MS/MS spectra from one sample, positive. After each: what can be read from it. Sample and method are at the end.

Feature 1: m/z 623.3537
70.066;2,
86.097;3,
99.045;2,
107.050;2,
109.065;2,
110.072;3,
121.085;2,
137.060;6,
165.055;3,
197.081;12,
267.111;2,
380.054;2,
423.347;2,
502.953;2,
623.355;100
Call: C28H52KN6O7+; most likely C28H52N6O7 as [M+K]+. No structure assigned. Class: Carboxylic acids and derivatives. This ion alone may not settle the call. Retention 9.6 min.
Annotated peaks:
  623.355: precursor
  197.081: C6H14KN4O+
  137.060: C8H9O2+
  110.072: C5H8N3+
  109.065: C7H9O+
  107.050: C7H7O+
  99.045: C5H7O2+
  86.097: C5H12N+
  70.066: C4H8N+

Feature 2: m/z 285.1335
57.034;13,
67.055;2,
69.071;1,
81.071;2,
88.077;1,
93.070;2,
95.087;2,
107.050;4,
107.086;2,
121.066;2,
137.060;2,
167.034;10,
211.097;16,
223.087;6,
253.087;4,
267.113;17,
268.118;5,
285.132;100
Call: Small ions: 121.066 C8H9O+, 107.086 C8H11+, 107.050 C7H7O+, 93.070 C7H9+, 88.077 C4H10NO+, 81.071 C6H9+, 69.071 C5H9+, 67.055 C5H7+. Formula: undetermined. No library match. Retention 9.7 min.

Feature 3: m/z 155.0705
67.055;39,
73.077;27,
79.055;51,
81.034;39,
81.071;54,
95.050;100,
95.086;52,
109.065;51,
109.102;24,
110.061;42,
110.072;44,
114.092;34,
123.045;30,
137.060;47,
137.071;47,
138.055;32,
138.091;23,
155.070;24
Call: Losses from the precursor: H2O to 137.060, CH2O2 to 109.065, C2H4O2 to 95.050, C2H2O3 to 81.071. Small ions: 123.045 C7H7O2+, 110.072 C5H8N3+, 110.061 C6H8NO+, 109.065 C7H9O+, 95.086 C7H11+, 95.050 C6H7O+, 81.071 C6H9+, 81.034 C5H5O+, 79.055 C6H7+, 73.077 C3H9N2+, 67.055 C5H7+. Often a marker: 110.072 (histidine immonium); isomers are possible. Formula: undetermined. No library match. Retention 9.6 min.

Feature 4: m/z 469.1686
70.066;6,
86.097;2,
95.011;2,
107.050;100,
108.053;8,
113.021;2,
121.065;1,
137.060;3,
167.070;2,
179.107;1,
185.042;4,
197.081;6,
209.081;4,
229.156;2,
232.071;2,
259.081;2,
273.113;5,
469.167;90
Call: Small ions: 107.050 C7H7O+, 70.066 C4H8N+. Formula: undetermined. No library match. Retention 9.6 min.

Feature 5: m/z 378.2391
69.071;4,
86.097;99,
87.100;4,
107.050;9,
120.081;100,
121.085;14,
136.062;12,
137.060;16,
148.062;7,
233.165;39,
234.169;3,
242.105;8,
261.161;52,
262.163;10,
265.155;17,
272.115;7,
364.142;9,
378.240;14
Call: Tentatively Ile-Phe-Val, CCC(C)C(N)C(=O)NC(Cc1ccccc1)C(=O)NC(C(=O)O)C(C)C or a related isomer (C20H31N3O4, [M+H]+). Retention 9.7 min.
Candidates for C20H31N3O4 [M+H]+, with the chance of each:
  Ile-Phe-Val, CCC(C)C(N)C(=O)NC(Cc1ccccc1)C(=O)NC(C(=O)O)C(C)C (54%)
  something else (46%)
Annotated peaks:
  378.240: precursor
  265.155: C14H21N2O3+
  261.161: C15H21N2O2+
  233.165: C14H21N2O+
  148.062: C5H10NO4+
  137.060: C8H9O2+
  136.062: C4H10NO4+
  120.081: C8H10N+
  107.050: C7H7O+
  86.097: C5H12N+

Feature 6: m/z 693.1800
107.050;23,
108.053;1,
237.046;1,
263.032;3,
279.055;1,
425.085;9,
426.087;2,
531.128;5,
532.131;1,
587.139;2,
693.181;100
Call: Losses from the precursor: C6H10O5 to 531.128. Small ions: 107.050 C7H7O+. Formula: undetermined. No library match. Retention 9.6 min.

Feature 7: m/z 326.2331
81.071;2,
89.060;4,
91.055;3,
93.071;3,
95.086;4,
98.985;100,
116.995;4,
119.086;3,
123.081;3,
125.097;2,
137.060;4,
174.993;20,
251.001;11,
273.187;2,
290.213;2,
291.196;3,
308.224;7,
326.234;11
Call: Composition C18H32NO4+; not identified further. Much of the strong signal is not assigned to this ion. Retention 9.7 min.

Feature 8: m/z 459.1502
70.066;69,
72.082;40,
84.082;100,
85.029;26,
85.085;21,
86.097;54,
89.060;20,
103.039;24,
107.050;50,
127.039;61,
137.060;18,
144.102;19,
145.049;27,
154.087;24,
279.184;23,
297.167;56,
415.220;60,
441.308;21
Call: Small ions: 154.087 C8H12NO2+, 127.039 C6H7O3+, 107.050 C7H7O+, 103.039 C4H7O3+, 89.060 C4H9O2+, 86.097 C5H12N+, 85.029 C4H5O2+, 84.082 C5H10N+, 72.082 C4H10N+, 70.066 C4H8N+. Often a marker: 89.060 (polyethylene glycol unit), 86.097 (leucine or isoleucine immonium), 84.082 (lysine or pipecolate immonium); isomers are possible. Formula: undetermined. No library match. Retention 9.7 min.

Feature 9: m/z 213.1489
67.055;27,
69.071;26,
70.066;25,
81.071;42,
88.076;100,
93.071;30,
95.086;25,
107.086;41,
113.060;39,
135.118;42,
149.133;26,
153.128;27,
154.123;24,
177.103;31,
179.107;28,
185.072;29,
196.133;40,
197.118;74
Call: Losses from the precursor: C2H4O2 to 153.128, CH2O2 + H2O to 149.133. Small ions: 154.123 C9H16NO+, 149.133 C11H17+, 135.118 C10H15+, 113.060 C6H9O2+, 107.086 C8H11+, 95.086 C7H11+, 93.071 C7H9+, 81.071 C6H9+, 69.071 C5H9+, 67.055 C5H7+. Formula: undetermined. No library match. Retention 9.7 min.

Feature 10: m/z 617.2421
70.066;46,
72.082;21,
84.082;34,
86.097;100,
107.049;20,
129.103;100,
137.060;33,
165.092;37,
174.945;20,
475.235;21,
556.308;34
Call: Tentative composition C31H38N4NaO6S+. Retention 9.6 min.
Annotated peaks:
  475.235: C25H32N4NaO4+
  165.092: C10H13O2+
  137.060: C8H9O2+
  129.103: C6H13N2O+
  107.049: C7H7O+
  86.097: C5H12N+
  84.082: C5H10N+
  72.082: C4H10N+
  70.066: C4H8N+

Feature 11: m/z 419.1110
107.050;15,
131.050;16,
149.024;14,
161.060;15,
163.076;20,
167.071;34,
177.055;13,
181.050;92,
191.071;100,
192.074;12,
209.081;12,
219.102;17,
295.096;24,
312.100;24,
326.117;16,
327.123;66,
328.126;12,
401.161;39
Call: Small ions: 107.050 C7H7O+. Formula: undetermined. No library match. Retention 9.6 min.

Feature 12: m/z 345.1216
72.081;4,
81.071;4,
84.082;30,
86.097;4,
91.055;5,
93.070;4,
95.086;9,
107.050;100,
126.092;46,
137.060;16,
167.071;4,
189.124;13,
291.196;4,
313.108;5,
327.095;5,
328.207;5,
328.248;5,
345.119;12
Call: Tentative composition C16H22KN2O4+. This ion alone may not settle the call. Retention 9.6 min.
Annotated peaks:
  345.119: precursor
  189.124: C8H17N2O3+
  137.060: C8H9O2+
  126.092: C7H12NO+
  107.050: C7H7O+
  95.086: C7H11+
  93.070: C7H9+
  91.055: C7H7+
  86.097: C5H12N+
  84.082: C5H10N+
  81.071: C6H9+

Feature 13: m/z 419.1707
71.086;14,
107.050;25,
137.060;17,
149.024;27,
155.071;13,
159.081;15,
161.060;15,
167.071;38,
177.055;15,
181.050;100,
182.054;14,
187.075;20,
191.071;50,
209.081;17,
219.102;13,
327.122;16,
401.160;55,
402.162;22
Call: Losses from the precursor: H2O to 401.160. Small ions: 159.081 C11H11O+, 107.050 C7H7O+, 71.086 C5H11+. Formula: undetermined. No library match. Retention 9.7 min.

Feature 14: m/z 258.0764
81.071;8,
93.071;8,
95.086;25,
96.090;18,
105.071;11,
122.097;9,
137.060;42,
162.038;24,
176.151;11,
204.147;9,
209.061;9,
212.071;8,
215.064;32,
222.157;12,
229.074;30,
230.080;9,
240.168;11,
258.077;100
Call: Tentative composition C14H12NO4+. This scan alone may not settle the call. Retention 9.6 min.

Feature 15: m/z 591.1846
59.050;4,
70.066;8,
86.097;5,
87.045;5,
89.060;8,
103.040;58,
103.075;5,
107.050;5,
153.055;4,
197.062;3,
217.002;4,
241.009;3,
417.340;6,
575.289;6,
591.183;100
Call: Small ions: 153.055 C8H9O3+, 107.050 C7H7O+, 103.040 C4H7O3+, 89.060 C4H9O2+, 87.045 C4H7O2+, 86.097 C5H12N+, 70.066 C4H8N+. Formula: undetermined. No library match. Retention 9.6 min.

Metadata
Organism or sample type: Cyrtopodium glutiniferum
Mass spectrometer: Q Exactive Plus
Preparation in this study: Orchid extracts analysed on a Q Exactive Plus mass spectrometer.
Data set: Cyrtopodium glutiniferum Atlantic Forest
